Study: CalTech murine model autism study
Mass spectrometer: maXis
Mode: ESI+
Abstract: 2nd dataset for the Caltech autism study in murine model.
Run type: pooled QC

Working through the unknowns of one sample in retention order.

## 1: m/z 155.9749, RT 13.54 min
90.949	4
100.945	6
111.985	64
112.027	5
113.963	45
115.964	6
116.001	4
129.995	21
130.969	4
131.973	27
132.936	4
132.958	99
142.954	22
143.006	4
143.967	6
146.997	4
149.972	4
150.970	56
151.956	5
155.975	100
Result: Reads as inorganic or metal-containing ion.

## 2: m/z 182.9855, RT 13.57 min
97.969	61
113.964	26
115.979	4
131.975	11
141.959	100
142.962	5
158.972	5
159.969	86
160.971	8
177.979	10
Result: Reads as inorganic or metal-containing ion.

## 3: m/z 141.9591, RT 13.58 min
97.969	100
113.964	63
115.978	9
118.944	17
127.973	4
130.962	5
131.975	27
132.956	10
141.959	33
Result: Reads as inorganic or metal-containing ion.

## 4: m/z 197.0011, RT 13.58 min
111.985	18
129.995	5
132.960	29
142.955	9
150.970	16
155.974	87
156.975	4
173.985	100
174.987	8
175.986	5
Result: Reads as inorganic or metal-containing ion.

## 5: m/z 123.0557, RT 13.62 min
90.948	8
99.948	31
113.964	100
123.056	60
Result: Ion formula probably C6H7N2O+. Some main peaks are unassigned, so the spectrum may be mixed.

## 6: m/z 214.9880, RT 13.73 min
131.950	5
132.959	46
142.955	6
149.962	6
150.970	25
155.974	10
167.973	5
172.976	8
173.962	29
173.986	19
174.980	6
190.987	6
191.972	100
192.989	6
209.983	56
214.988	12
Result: Reads as inorganic or metal-containing ion.

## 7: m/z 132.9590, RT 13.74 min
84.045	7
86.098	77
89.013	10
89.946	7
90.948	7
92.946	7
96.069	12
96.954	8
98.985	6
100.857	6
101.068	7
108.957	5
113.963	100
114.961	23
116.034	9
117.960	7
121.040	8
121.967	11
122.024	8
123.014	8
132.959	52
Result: Reads as inorganic or metal-containing ion.

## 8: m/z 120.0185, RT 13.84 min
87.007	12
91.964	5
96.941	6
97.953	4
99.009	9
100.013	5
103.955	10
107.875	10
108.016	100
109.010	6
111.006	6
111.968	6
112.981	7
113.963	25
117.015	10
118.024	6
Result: No confident match or formula.
